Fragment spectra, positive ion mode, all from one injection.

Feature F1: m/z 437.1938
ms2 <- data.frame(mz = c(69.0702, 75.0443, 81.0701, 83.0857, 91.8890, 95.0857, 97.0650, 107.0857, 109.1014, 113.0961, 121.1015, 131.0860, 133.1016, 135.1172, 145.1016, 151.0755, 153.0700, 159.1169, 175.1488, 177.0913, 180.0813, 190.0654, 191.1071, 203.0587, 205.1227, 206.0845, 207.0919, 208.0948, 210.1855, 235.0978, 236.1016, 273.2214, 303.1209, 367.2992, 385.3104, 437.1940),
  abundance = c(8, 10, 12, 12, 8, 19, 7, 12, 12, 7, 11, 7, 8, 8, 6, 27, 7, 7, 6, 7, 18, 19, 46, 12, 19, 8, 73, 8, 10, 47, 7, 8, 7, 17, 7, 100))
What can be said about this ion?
Likely formula C24H30O6 ([M+Na]+, ion C24H30NaO6+). This scan alone may not settle the call. Confidence 0.74. Elutes at 5.0 min.
Candidates for C24H30O6 [M+Na]+, with the chance of each: Eplerenone, COC(=O)C1CC2=CC(=O)CCC2(C)C23OC2CC2(C)C(CCC24CCC(=O)O4)C13 (0.26); Dimethyldibenzylidene sorbitol, Cc1ccc(C2OC3COC(c4ccc(C)c(C)c4)OC3C(C(O)CO)O2)cc1C (0.06); CCc1ccc(C2OC3COC(c4ccc(CC)cc4)OC3C(C(O)CO)O2)cc1 (0.03); not listed (0.65)
Peaks: 69.0702 = C5H9+; 75.0443 = C3H7O2+; 81.0701 = C6H9+; 83.0857 = C6H11+; 95.0857 = C7H11+; 97.0650 = C6H9O+; 107.0857 = C8H11+; 109.1014 = C8H13+; 113.0961 = C7H13O+; 121.1015 = C9H13+; 131.0860 = C10H11+; 133.1016 = C10H13+; 135.1172 = C10H15+; 145.1016 = C11H13+; 151.0755 = C9H11O2+; 153.0700 = C12H9+; 159.1169 = C12H15+; 175.1488 = C13H19+; 177.0913 = C11H13O2+; 191.1071 = C12H15O2+; 205.1227 = C13H17O2+; 235.0978 = C13H15O4+; 303.1209 = C15H20NaO5+; 437.1940 = C24H30NaO6+ (precursor)

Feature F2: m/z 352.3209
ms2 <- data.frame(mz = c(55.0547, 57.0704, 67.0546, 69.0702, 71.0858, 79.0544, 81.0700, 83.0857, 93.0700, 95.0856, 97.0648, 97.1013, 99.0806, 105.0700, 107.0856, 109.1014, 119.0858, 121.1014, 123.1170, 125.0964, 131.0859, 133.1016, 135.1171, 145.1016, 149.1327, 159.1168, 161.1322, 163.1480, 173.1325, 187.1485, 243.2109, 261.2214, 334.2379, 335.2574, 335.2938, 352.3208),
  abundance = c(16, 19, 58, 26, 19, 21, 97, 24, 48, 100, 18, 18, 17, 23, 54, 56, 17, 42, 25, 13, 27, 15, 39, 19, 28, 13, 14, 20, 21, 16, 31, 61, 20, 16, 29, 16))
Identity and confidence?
Likely formula C22H38O2 ([M+NH4]+, ion C22H42NO2+). Confidence 0.87. Elutes at 5.0 min.
Peaks: 55.0547 = C4H7+; 57.0704 = C4H9+; 67.0546 = C5H7+; 69.0702 = C5H9+; 71.0858 = C5H11+; 79.0544 = C6H7+; 81.0700 = C6H9+; 83.0857 = C6H11+; 93.0700 = C7H9+; 95.0856 = C7H11+; 97.0648 = C6H9O+; 97.1013 = C7H13+; 99.0806 = C6H11O+; 105.0700 = C8H9+; 107.0856 = C8H11+; 109.1014 = C8H13+; 119.0858 = C9H11+; 121.1014 = C9H13+; 123.1170 = C9H15+; 125.0964 = C8H13O+; 131.0859 = C10H11+; 133.1016 = C10H13+; 135.1171 = C10H15+; 145.1016 = C11H13+; 149.1327 = C11H17+; 159.1168 = C12H15+; 161.1322 = C12H17+; 163.1480 = C12H19+; 173.1325 = C13H17+; 187.1485 = C14H19+; 335.2938 = C22H39O2+ (loss of NH3); 352.3208 = C22H42NO2+ (precursor)

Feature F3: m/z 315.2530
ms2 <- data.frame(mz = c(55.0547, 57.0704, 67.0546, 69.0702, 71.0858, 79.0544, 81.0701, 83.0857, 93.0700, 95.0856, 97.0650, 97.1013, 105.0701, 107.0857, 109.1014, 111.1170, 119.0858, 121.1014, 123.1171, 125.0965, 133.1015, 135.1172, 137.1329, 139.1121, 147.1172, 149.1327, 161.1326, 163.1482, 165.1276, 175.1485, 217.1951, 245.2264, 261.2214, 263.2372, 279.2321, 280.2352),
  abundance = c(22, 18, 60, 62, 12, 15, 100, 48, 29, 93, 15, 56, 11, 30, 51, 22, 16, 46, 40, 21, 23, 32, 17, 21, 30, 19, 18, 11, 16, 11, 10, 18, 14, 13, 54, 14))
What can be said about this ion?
A weak lead: FA 18:1;O2, C18H34O4, [M+H]+. Confidence 0.53. Elutes at 4.9 min.
Peaks: 55.0547 = C4H7+; 57.0704 = C4H9+; 67.0546 = C5H7+; 69.0702 = C5H9+; 71.0858 = C5H11+; 79.0544 = C6H7+; 81.0701 = C6H9+; 83.0857 = C6H11+; 93.0700 = C7H9+; 95.0856 = C7H11+; 97.0650 = C6H9O+; 97.1013 = C7H13+; 105.0701 = C8H9+; 107.0857 = C8H11+; 109.1014 = C8H13+; 111.1170 = C8H15+; 119.0858 = C9H11+; 121.1014 = C9H13+; 123.1171 = C9H15+; 125.0965 = C8H13O+; 133.1015 = C10H13+; 135.1172 = C10H15+; 137.1329 = C10H17+; 139.1121 = C9H15O+; 147.1172 = C11H15+; 149.1327 = C11H17+; 161.1326 = C12H17+; 163.1482 = C12H19+; 165.1276 = C11H17O+; 217.1951 = C16H25+ (loss of C2H10O4); 261.2214 = C18H29O+ (loss of 3 H2O); 279.2321 = C18H31O2+ (loss of 2 H2O)

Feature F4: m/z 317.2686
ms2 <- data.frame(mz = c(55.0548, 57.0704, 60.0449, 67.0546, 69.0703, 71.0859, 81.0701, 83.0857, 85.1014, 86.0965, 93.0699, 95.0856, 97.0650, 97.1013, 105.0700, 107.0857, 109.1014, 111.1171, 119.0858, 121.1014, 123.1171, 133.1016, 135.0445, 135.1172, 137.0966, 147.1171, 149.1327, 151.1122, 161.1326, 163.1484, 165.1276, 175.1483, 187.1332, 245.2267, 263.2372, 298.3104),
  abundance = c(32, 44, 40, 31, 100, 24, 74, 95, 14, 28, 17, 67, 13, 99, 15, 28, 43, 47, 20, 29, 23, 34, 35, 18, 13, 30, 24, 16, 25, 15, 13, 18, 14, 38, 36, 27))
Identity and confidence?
Mass differences fit 3 H2O to 263.2372. By mass alone: 111.1171 C8H15+, 109.1014 C8H13+, 107.0857 C8H11+, 105.0700 C8H9+, 97.1013 C7H13+, 97.0650 C6H9O+, 95.0856 C7H11+, 93.0699 C7H9+, 86.0965 C5H12N+, 85.1014 C6H13+, 83.0857 C6H11+, 81.0701 C6H9+, 71.0859 C5H11+, 69.0703 C5H9+, 67.0546 C5H7+, 60.0449 C2H6NO+, 57.0704 C4H9+, 55.0548 C4H7+. Commonly read as 86.0965 (leucine or isoleucine immonium), though other structures fit. Formula: undetermined. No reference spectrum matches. Elutes at 5.1 min.

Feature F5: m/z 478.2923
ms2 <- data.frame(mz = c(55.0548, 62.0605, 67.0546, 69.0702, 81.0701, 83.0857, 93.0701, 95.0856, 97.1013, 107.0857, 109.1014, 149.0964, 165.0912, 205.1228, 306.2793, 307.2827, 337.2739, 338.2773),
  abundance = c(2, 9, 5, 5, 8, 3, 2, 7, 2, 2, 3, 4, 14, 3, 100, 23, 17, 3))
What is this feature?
A weak lead: LPE 18:2, C23H44NO7P, [M+H]+. Confidence 0.70. Elutes at 5.1 min.
Peaks: 62.0605 = C2H8NO+; 67.0546 = C5H7+; 69.0702 = C5H9+; 81.0701 = C6H9+; 95.0856 = C7H11+; 165.0912 = C10H13O2+; 306.2793 = C20H36NO+; 337.2739 = C21H37O3+

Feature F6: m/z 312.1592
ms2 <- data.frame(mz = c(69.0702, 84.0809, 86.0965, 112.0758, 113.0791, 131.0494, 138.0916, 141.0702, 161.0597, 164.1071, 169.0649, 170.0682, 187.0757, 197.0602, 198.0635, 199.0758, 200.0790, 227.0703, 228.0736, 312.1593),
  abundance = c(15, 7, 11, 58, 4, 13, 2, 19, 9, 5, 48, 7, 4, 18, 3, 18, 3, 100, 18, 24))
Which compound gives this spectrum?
[M+H]+ of C19H21NO3, probably Piperettine, O=C(C=CC=CC=Cc1ccc2c(c1)OCO2)N1CCCCC1. Likely class: Benzodioxoles. Confidence 0.72. Elutes at 5.0 min.
Candidates for C19H21NO3 [M+H]+, with the chance of each: Piperettine, O=C(C=CC=CC=Cc1ccc2c(c1)OCO2)N1CCCCC1 (0.72); not listed (0.28)
Peaks: 69.0702 = C5H9+; 84.0809 = C5H10N+ tetrahydropyridinium (piperidine type); 86.0965 = C5H12N+ (piece *N1CCCCC1); 112.0758 = C6H10NO+ (piece *C(=O)N1CCCCC1); 131.0494 = C9H7O+; 141.0702 = C11H9+; 161.0597 = C10H9O2+; 164.1071 = C10H14NO+ (piece *C=CC=CC(=O)N1CCCCC1); 169.0649 = C12H9O+; 197.0602 = C13H9O2+; 199.0758 = C13H11O2+ (piece *C=CC=CC=Cc1ccc2c(c1)OCO2); 227.0703 = C14H11O3+ (piece *C(=O)C=CC=CC=Cc1ccc2c(c1)OCO2); 312.1593 = C19H22NO3+ (precursor)

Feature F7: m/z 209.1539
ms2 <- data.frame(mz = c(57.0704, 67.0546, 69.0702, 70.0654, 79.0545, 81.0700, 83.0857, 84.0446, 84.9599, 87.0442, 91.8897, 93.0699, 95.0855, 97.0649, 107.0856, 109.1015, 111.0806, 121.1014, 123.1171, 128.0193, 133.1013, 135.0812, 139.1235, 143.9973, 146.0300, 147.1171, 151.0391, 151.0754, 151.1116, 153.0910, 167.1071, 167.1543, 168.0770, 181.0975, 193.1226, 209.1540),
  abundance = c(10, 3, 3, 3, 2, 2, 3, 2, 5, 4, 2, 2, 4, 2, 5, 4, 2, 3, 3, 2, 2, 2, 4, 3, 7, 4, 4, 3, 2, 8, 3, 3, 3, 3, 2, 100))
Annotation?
Mass differences fit C3H6 to 167.1071, C4H8 to 153.0910. By mass alone: 167.1543 C10H19N2+, 167.1071 C10H15O2+, 151.1116 C10H15O+, 147.1171 C11H15+, 139.1235 C8H15N2+, 133.1013 C10H13+, 123.1171 C9H15+, 121.1014 C9H13+, 111.0806 C7H11O+, 109.1015 C8H13+, 107.0856 C8H11+, 97.0649 C6H9O+, 95.0855 C7H11+, 93.0699 C7H9+, 87.0442 C4H7O2+, 83.0857 C6H11+, 81.0700 C6H9+, 79.0545 C6H7+, 69.0702 C5H9+, 67.0546 C5H7+, 57.0704 C4H9+. Formula: undetermined. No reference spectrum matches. Elutes at 4.8 min.

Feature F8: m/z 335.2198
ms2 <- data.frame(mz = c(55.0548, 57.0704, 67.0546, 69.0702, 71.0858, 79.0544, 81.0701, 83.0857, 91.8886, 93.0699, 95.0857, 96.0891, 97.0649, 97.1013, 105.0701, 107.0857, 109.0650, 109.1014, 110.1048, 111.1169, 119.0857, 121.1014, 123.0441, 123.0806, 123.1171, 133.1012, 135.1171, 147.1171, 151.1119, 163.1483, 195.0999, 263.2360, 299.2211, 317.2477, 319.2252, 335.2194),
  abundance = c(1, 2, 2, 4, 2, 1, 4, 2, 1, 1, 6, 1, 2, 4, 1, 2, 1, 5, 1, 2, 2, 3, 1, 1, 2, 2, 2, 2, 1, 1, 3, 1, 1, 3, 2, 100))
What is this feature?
Likely formula C18H32O4 ([M+Na]+, ion C18H32NaO4+). Confidence 0.81. Elutes at 5.0 min.
Peaks: 55.0548 = C4H7+; 57.0704 = C4H9+; 67.0546 = C5H7+; 69.0702 = C5H9+; 71.0858 = C5H11+; 79.0544 = C6H7+; 81.0701 = C6H9+; 83.0857 = C6H11+; 93.0699 = C7H9+; 95.0857 = C7H11+; 97.0649 = C6H9O+; 97.1013 = C7H13+; 105.0701 = C8H9+; 107.0857 = C8H11+; 109.0650 = C7H9O+; 109.1014 = C8H13+; 111.1169 = C8H15+; 119.0857 = C9H11+; 121.1014 = C9H13+; 123.0441 = C7H7O2+; 123.0806 = C8H11O+; 123.1171 = C9H15+; 133.1012 = C10H13+; 135.1171 = C10H15+; 147.1171 = C11H15+; 151.1119 = C10H15O+; 163.1483 = C12H19+; 195.0999 = C9H16NaO3+; 335.2194 = C18H32NaO4+ (precursor)

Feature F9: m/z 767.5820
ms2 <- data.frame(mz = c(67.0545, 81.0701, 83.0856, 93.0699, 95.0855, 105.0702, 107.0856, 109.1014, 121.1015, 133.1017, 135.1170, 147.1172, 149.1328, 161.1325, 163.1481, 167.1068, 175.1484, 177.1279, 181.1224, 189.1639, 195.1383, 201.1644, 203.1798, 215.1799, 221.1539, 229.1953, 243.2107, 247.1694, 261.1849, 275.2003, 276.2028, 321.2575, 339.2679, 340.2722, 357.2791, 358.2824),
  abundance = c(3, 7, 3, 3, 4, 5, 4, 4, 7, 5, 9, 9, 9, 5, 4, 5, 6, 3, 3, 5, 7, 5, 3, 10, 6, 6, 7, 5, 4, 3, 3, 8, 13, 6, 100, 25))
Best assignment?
Tentatively CC(CCC(=O)OC1CCC2(C)C(CCC3C2CC(O)C2(C)C(C(C)CCC(=O)O)CCC32)C1)C1CCC2C3CCC4CC(O)CCC4(C)C3CC(O)C12C or a related isomer (C48H78O7, [M+H]+). Likely class: Steroids and steroid derivatives. Confidence 0.51. Elutes at 5.0 min.
Peaks: 81.0701 = C6H9+; 95.0855 = C7H11+; 105.0702 = C8H9+; 107.0856 = C8H11+; 109.1014 = C8H13+; 121.1015 = C9H13+; 133.1017 = C10H13+; 135.1170 = C10H15+; 147.1172 = C11H15+; 149.1328 = C11H17+; 161.1325 = C12H17+; 167.1068 = C10H15O2+; 175.1484 = C13H19+; 189.1639 = C14H21+; 195.1383 = C12H19O2+; 201.1644 = C15H21+; 215.1799 = C16H23+; 221.1539 = C14H21O2+; 229.1953 = C17H25+; 243.2107 = C18H27+; 247.1694 = C16H23O2+; 321.2575 = C24H33+; 339.2679 = C24H35O+; 357.2791 = C24H37O2+

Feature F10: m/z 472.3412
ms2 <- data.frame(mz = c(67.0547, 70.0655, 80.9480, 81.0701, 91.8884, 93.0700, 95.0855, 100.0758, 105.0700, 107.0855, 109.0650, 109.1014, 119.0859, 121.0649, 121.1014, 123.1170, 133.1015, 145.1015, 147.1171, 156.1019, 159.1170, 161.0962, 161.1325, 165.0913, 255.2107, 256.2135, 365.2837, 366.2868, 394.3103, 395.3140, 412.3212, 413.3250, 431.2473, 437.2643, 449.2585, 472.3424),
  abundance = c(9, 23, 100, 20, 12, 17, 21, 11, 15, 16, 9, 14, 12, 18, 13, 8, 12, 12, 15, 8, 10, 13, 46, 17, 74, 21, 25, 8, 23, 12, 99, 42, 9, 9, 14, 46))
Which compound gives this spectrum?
Composition C29H46NO4+; not identified further. Confidence 1.00. Elutes at 5.0 min.
Peaks: 67.0547 = C5H7+; 70.0655 = C4H8N+; 81.0701 = C6H9+; 93.0700 = C7H9+; 95.0855 = C7H11+; 100.0758 = C5H10NO+; 105.0700 = C8H9+; 107.0855 = C8H11+; 109.0650 = C7H9O+; 109.1014 = C8H13+; 119.0859 = C9H11+; 121.0649 = C8H9O+; 121.1014 = C9H13+; 123.1170 = C9H15+; 133.1015 = C10H13+; 145.1015 = C11H13+; 147.1171 = C11H15+; 156.1019 = C8H14NO2+; 159.1170 = C12H15+; 161.0962 = C11H13O+; 161.1325 = C12H17+; 165.0913 = C10H13O2+; 255.2107 = C19H27+; 365.2837 = C26H37O+; 394.3103 = C27H40NO+ (loss of C2H6O3); 412.3212 = C27H42NO2+ (loss of C2H4O2); 472.3424 = C29H46NO4+ (precursor)

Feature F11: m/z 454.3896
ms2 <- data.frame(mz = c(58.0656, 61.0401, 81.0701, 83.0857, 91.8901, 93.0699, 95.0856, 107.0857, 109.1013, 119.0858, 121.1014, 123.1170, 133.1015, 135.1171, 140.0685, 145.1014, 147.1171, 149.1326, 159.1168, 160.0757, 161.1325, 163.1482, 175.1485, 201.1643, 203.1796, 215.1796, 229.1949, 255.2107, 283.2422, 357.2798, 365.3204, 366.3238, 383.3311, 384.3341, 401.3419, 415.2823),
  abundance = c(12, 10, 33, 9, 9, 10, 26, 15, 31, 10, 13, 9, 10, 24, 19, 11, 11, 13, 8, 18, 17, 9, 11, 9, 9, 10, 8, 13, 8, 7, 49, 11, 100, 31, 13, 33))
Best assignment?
Likely formula C27H48O4 ([M+NH4]+, ion C27H52NO4+). Likely class: Steroids and steroid derivatives. Confidence 0.89. Elutes at 5.0 min.
Peaks: 81.0701 = C6H9+; 83.0857 = C6H11+; 93.0699 = C7H9+; 95.0856 = C7H11+; 107.0857 = C8H11+; 109.1013 = C8H13+; 119.0858 = C9H11+; 121.1014 = C9H13+; 123.1170 = C9H15+; 133.1015 = C10H13+; 135.1171 = C10H15+; 145.1014 = C11H13+; 147.1171 = C11H15+; 149.1326 = C11H17+; 159.1168 = C12H15+; 160.0757 = C10H10NO+; 161.1325 = C12H17+; 163.1482 = C12H19+; 175.1485 = C13H19+; 201.1643 = C15H21+; 203.1796 = C15H23+; 215.1796 = C16H23+; 229.1949 = C17H25+; 365.3204 = C27H41+ (loss of H11NO4); 383.3311 = C27H43O+ (loss of H9NO3); 401.3419 = C27H45O2+ (loss of 2 H2O + NH3)

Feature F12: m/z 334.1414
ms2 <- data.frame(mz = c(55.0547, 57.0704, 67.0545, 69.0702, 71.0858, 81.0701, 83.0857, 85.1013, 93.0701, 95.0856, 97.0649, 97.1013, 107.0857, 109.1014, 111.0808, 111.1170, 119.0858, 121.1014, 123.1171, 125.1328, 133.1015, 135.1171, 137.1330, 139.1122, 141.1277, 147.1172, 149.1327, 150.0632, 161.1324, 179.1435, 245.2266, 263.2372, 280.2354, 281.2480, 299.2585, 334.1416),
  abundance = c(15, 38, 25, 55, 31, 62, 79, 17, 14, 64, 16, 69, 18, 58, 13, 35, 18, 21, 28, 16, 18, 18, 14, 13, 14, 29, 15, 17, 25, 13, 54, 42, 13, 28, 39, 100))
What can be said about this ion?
By mass alone: 161.1324 C12H17+, 149.1327 C11H17+, 147.1172 C11H15+, 141.1277 C9H17O+, 139.1122 C9H15O+, 137.1330 C10H17+, 135.1171 C10H15+, 133.1015 C10H13+, 125.1328 C9H17+, 123.1171 C9H15+, 121.1014 C9H13+, 119.0858 C9H11+, 111.1170 C8H15+, 111.0808 C7H11O+, 109.1014 C8H13+, 107.0857 C8H11+, 97.1013 C7H13+, 97.0649 C6H9O+, 95.0856 C7H11+, 93.0701 C7H9+, 85.1013 C6H13+, 83.0857 C6H11+, 81.0701 C6H9+, 71.0858 C5H11+, 69.0702 C5H9+, 67.0545 C5H7+, 57.0704 C4H9+, 55.0547 C4H7+. Formula: undetermined. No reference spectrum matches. Elutes at 5.1 min.

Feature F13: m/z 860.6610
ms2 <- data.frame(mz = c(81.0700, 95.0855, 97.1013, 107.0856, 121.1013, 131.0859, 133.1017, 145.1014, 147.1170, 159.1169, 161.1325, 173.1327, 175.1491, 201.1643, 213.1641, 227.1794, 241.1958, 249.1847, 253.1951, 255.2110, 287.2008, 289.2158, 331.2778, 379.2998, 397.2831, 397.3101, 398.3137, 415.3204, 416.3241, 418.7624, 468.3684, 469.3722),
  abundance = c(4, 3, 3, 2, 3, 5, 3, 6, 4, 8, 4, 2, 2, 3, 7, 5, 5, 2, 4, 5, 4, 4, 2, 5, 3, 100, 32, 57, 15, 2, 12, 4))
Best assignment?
By mass alone: 159.1169 C12H15+, 145.1014 C11H13+. Formula: undetermined. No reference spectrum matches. Elutes at 5.0 min.

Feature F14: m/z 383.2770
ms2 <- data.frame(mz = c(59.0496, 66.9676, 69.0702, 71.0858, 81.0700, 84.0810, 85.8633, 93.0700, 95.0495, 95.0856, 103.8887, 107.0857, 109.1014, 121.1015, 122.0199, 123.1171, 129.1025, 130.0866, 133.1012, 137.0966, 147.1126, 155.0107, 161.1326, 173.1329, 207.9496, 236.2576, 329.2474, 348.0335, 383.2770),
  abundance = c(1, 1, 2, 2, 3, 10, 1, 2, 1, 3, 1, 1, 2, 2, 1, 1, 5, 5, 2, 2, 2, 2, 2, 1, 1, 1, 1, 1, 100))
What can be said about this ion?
By mass alone: 173.1329 C13H17+, 161.1326 C12H17+, 147.1126 C6H15N2O2+, 137.0966 C9H13O+, 133.1012 C10H13+, 130.0866 C6H12NO2+, 129.1025 C6H13N2O+, 123.1171 C9H15+, 121.1015 C9H13+, 109.1014 C8H13+, 107.0857 C8H11+, 95.0856 C7H11+, 95.0495 C6H7O+, 93.0700 C7H9+, 84.0810 C5H10N+, 81.0700 C6H9+, 71.0858 C5H11+, 69.0702 C5H9+, 59.0496 C3H7O+. Commonly read as 84.0810 (lysine or pipecolate immonium), though other structures fit. Formula: undetermined. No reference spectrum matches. Elutes at 4.8 min.

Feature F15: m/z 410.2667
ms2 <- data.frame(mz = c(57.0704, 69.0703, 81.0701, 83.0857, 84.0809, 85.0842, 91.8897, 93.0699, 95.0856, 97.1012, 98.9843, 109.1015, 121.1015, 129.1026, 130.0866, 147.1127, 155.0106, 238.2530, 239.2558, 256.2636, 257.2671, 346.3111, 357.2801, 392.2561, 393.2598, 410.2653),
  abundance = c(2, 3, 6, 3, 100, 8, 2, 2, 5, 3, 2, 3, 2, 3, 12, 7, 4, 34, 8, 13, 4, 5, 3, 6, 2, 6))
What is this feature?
Likely the lipid LPE O-14:1 (C19H40NO6P, [M+H]+). Confidence 0.86. Elutes at 4.9 min.
Peaks: 81.0701 = C6H9+; 84.0809 = C5H10N+; 95.0856 = C7H11+; 130.0866 = C6H12NO2+; 238.2530 = C16H32N+; 256.2636 = C16H34NO+; 392.2561 = C19H39NO5P+ (loss of H2O); 410.2653 = C19H41NO6P+ (precursor)

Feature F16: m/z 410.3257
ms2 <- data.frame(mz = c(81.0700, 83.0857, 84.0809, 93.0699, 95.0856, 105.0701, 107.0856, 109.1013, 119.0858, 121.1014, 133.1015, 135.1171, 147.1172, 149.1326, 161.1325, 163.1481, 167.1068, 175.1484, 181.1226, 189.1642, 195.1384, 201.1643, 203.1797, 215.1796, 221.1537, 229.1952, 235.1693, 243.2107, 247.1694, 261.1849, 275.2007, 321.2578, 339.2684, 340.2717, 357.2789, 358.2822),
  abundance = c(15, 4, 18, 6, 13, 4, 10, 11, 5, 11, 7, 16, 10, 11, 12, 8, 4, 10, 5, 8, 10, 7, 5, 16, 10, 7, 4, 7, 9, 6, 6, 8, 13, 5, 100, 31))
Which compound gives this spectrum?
Likely Deoxycholic acid, CC(CCC(=O)O)C1CCC2C3CCC4CC(O)CCC4(C)C3CC(O)C12C or a close isomer (C24H40O4, [M+NH4]+). Likely class: Steroids and steroid derivatives. Confidence 0.85. Elutes at 4.9 min.
Candidates for C24H40O4 [M+NH4]+, with the chance of each: Deoxycholic acid, CC(CCC(=O)O)C1CCC2C3CCC4CC(O)CCC4(C)C3CC(O)C12C (0.41); Hyodeoxycholic acid, CC(CCC(=O)O)C1CCC2C3CC(O)C4CC(O)CCC4(C)C3CCC12C (0.08); ChenoDeoxyCholic acid, CC(CCC(=O)O)C1CCC2C3C(O)CC4CC(O)CCC4(C)C3CCC12C (0.08); CC(CCC(=O)O)C1CCC2C3CCC4CC(O)CCC4(C)C3C(O)CC12C (0.04); 11beta,12beta-Dihydroxy-5beta-cholan-24-oic Acid, CC(CCC(=O)O)C1CCC2C3CCC4CCCCC4(C)C3C(O)C(O)C12C (0.04); not listed (0.35)
Peaks: 81.0700 = C6H9+; 93.0699 = C7H9+; 95.0856 = C7H11+; 105.0701 = C8H9+; 107.0856 = C8H11+; 109.1013 = C8H13+; 119.0858 = C9H11+; 121.1014 = C9H13+; 133.1015 = C10H13+; 135.1171 = C10H15+; 147.1172 = C11H15+; 149.1326 = C11H17+; 161.1325 = C12H17+; 163.1481 = C12H19+; 175.1484 = C13H19+; 181.1226 = C11H17O2+; 189.1642 = C14H21+; 195.1384 = C12H19O2+; 201.1643 = C15H21+; 203.1797 = C15H23+; 215.1796 = C16H23+; 221.1537 = C14H21O2+; 235.1693 = C15H23O2+; 321.2578 = C24H33+ (loss of H11NO4); 339.2684 = C24H35O+ (loss of H9NO3); 357.2789 = C24H37O2+ (loss of 2 H2O + NH3)

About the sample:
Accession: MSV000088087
